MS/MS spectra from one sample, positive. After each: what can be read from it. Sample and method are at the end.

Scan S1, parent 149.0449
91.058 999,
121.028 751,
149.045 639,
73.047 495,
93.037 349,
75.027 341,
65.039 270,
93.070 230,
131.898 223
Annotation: No confident match or formula. RT = 364 s

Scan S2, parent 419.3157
71.086 999 [C5H11+],
149.023 801 [C8H5O3+],
57.071 608 [C4H9+],
85.102 404 [C6H13+],
303.321 122,
147.973 68,
121.993 64,
294.953 58,
167.035 54 [C8H7O4+]
Annotation: Likely formula C26H42O4 ([M+H]+, ion C26H43O4+). RT = 366 s.
Candidates for C26H42O4 [M+H]+, with the chance of each: Diisononyl phthalate, CC(C)CCCCCCOC(=O)c1ccccc1C(=O)OCCCCCCC(C)C: 0.30; Bis(3,5,5-trimethylhexyl) phthalate, CC(CCOC(=O)c1ccccc1C(=O)OCCC(C)CC(C)(C)C)CC(C)(C)C: 0.05; bis(2,4-dimethylheptyl) benzene-1,2-dicarboxylate, CCCC(C)CC(C)COC(=O)c1ccccc1C(=O)OCC(C)CC(C)CCC: 0.03; none of these: 0.62

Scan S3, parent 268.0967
268.096 999 [C16H14NO3+ (precursor)],
212.107 250 [C14H14NO+ loss of C2O2],
184.112 65 [C13H14N+ loss of C3O3],
224.229 50,
104.101 30,
74.002 28
Annotation: Ion formula C16H14NO3+; adduct and structure open. RT = 371 s.
Candidates, with the chance of each: Coumarin 343, O=C(O)c1cc2cc3c4c(c2oc1=O)CCCN4CCC3 as [M+H-H2O]+: 0.30; 1-(4-methoxyphenyl)-4-phenylazetidine-2,3-dione, COc1ccc(N2C(=O)C(=O)C2c2ccccc2)cc1 as [M+H]+: 0.03; none of these: 0.67

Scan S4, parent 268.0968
268.097 999 [C16H14NO3+ (precursor)],
212.107 229 [C14H14NO+ loss of C2O2],
184.112 77 [C13H14N+ loss of C3O3],
238.853 36,
127.048 33
Annotation: Ion formula C16H14NO3+; adduct and structure open. RT = 376 s.
Candidates for C16H15NO4 [M+H-H2O]+, with the chance of each: Coumarin 343, O=C(O)c1cc2cc3c4c(c2oc1=O)CCCN4CCC3: 0.30; none of these: 0.70

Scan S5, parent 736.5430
74.097 999 [C4H12N+],
57.070 117 [C4H9+],
495.264 101,
224.220 97,
439.204 81 [C31H28NaO+],
551.327 53 [C39H44NaO+ loss of C12H27N],
383.140 45 [C27H20NaO+]
Annotation: Best ion formula, uncertain: C51H71NNaO+. A better scan would help confirm this. RT = 383 s

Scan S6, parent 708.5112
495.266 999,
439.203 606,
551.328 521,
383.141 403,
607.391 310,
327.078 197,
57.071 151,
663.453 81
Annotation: Tentative formulas, best first: C44H71NO4P+ 0.17. RT = 391 s

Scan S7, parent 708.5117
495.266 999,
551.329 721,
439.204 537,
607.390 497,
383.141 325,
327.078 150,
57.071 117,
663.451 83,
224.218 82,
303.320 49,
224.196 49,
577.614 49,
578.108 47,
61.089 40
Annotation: Tentative formulas, best first: C44H71NO4P+ 0.22. RT = 401 s

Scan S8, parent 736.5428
74.097 999 [C4H12N+],
57.070 137 [C4H9+],
224.213 119,
495.264 92,
551.329 57 [C39H44NaO+ loss of C12H27N],
540.701 47,
128.944 46,
628.970 44
Annotation: Best ion formula, uncertain: C51H71NNaO+. A better scan would help confirm this. RT = 410 s

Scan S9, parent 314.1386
268.097 999 [C16H14NO3+ loss of C2H6O],
286.107 285 [C16H16NO4+ loss of C2H4],
220.053 122,
220.021 62,
212.106 41
Annotation: [M+H]+ of C18H19NO4; best candidate, uncertain: Coumarin 314, CCOC(=O)c1cc2cc3c4c(c2oc1=O)CCCN4CCC3. RT = 415 s.
Candidates for C18H19NO4 [M+H]+, with the chance of each: Coumarin 314, CCOC(=O)c1cc2cc3c4c(c2oc1=O)CCCN4CCC3: 0.67; none of these: 0.33

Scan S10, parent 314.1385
268.097 999 [C16H14NO3+ loss of C2H6O],
286.108 270 [C16H16NO4+ loss of C2H4],
220.035 164,
220.064 61
Annotation: [M+H]+ of C18H19NO4; probably Coumarin 314, CCOC(=O)c1cc2cc3c4c(c2oc1=O)CCCN4CCC3 or a near isomer. RT = 426 s.
Candidates for C18H19NO4 [M+H]+, with the chance of each: Coumarin 314, CCOC(=O)c1cc2cc3c4c(c2oc1=O)CCCN4CCC3: 0.41; none of these: 0.59

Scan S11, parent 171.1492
89.071 999 [C3H9N2O+ loss of C6H10],
171.149 854 [C9H19N2O+ (precursor)],
72.045 801 [C3H6NO+ loss of C6H13N],
100.112 277 [C6H14N+ loss of C3H5NO],
83.086 212 [C6H11+ loss of C3H8N2O],
55.055 105 [C4H7+ loss of C5H12N2O],
128.144 56 [C8H18N+ loss of HNCO]
Annotation: Likely formula C9H18N2O ([M+H]+, ion C9H19N2O+). RT = 426 s.
Candidates for C9H18N2O [M+H]+, with the chance of each: 3-Cyclohexyl-1,1-dimethylurea, CN(C)C(=O)NC1CCCCC1: 0.28; none of these: 0.72

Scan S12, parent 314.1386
268.097 999 [C16H14NO3+ loss of C2H6O],
286.107 332 [C16H16NO4+ loss of C2H4],
224.196 109,
234.935 44,
65.922 42,
312.336 40
Annotation: [M+H]+ of C18H19NO4, probably Coumarin 314, CCOC(=O)c1cc2cc3c4c(c2oc1=O)CCCN4CCC3. RT = 449 s.
Candidates for C18H19NO4 [M+H]+, with the chance of each: Coumarin 314, CCOC(=O)c1cc2cc3c4c(c2oc1=O)CCCN4CCC3: 0.81; CCOC(=O)c1c(-c2ccccc2)c(C(C)=O)c(=O)n(C)c1C: 0.09; none of these: 0.10

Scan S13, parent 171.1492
89.071 999 [C3H9N2O+ loss of C6H10],
171.149 979 [C9H19N2O+ (precursor)],
72.045 971 [C3H6NO+ loss of C6H13N],
100.112 240 [C6H14N+ loss of C3H5NO],
83.086 219 [C6H11+ loss of C3H8N2O],
55.055 137 [C4H7+ loss of C5H12N2O]
Annotation: Likely formula C9H18N2O ([M+H]+, ion C9H19N2O+). RT = 452 s.
Candidates for C9H18N2O [M+H]+, with the chance of each: 3-Cyclohexyl-1,1-dimethylurea, CN(C)C(=O)NC1CCCCC1: 0.28; none of these: 0.72

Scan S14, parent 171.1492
89.071 999 [C3H9N2O+ loss of C6H10],
72.045 817 [C3H6NO+ loss of C6H13N],
171.149 741 [C9H19N2O+ (precursor)],
83.086 250 [C6H11+ loss of C3H8N2O],
100.113 201 [C6H14N+ loss of C3H5NO],
55.055 137 [C4H7+ loss of C5H12N2O],
60.056 57,
59.073 55,
103.032 55,
73.004 53,
146.907 52
Annotation: Likely formula C9H18N2O ([M+H]+, ion C9H19N2O+). RT = 468 s.
Candidates for C9H18N2O [M+H]+, with the chance of each: 3-Cyclohexyl-1,1-dimethylurea, CN(C)C(=O)NC1CCCCC1: 0.27; none of these: 0.73

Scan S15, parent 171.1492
89.071 999 [C3H9N2O+ loss of C6H10],
171.149 840 [C9H19N2O+ (precursor)],
72.045 832 [C3H6NO+ loss of C6H13N],
83.086 198 [C6H11+ loss of C3H8N2O],
100.112 196 [C6H14N+ loss of C3H5NO],
55.055 110 [C4H7+ loss of C5H12N2O],
73.987 64
Annotation: Likely formula C9H18N2O ([M+H]+, ion C9H19N2O+). RT = 483 s.
Candidates for C9H18N2O [M+H]+, with the chance of each: 3-Cyclohexyl-1,1-dimethylurea, CN(C)C(=O)NC1CCCCC1: 0.28; none of these: 0.72

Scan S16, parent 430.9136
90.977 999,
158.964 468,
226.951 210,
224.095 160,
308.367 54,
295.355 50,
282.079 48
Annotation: Reads as salt cluster ion (C6H6O12Na7+). RT = 485 s

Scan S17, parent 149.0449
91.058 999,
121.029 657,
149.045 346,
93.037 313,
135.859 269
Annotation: Best ion formula, uncertain: C6H13S2+. RT = 491 s

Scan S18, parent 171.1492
89.071 999 [C3H9N2O+ loss of C6H10],
72.045 909 [C3H6NO+ loss of C6H13N],
171.149 854 [C9H19N2O+ (precursor)],
83.086 287 [C6H11+ loss of C3H8N2O],
55.055 117 [C4H7+ loss of C5H12N2O],
100.113 98 [C6H14N+ loss of C3H5NO],
147.945 80
Annotation: Likely formula C9H18N2O ([M+H]+, ion C9H19N2O+). RT = 491 s.
Candidates for C9H18N2O [M+H]+, with the chance of each: 3-Cyclohexyl-1,1-dimethylurea, CN(C)C(=O)NC1CCCCC1: 0.28; none of these: 0.72

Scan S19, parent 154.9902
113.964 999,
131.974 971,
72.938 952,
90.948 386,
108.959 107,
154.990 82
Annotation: Likely inorganic or metal-containing ion. RT = 492 s

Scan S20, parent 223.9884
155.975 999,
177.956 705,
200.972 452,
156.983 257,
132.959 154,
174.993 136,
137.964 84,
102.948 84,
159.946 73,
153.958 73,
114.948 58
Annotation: Likely inorganic or metal-containing ion. RT = 492 s

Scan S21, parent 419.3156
71.086 999 [C5H11+],
149.023 825 [C8H5O3+],
57.071 533 [C4H9+],
85.102 504 [C6H13+],
181.047 53,
123.112 46,
92.111 46,
55.947 41
Annotation: Likely formula C26H42O4 ([M+H]+, ion C26H43O4+). RT = 493 s.
Candidates for C26H42O4 [M+H]+, with the chance of each: Diisononyl phthalate, CC(C)CCCCCCOC(=O)c1ccccc1C(=O)OCCCCCCC(C)C: 0.30; Bis(3,5,5-trimethylhexyl) phthalate, CC(CCOC(=O)c1ccccc1C(=O)OCCC(C)CC(C)(C)C)CC(C)(C)C: 0.05; bis(2,4-dimethylheptyl) benzene-1,2-dicarboxylate, CCCC(C)CC(C)COC(=O)c1ccccc1C(=O)OCC(C)CC(C)CCC: 0.03; none of these: 0.62

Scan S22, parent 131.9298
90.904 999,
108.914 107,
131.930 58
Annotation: Likely inorganic or metal-containing ion. RT = 494 s

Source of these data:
Acquired on: Q Exactive HF
Run type: pooled QC
Method: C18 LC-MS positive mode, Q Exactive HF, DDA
Dataset: Botrytis-Bacillus - Interaction
Keywords: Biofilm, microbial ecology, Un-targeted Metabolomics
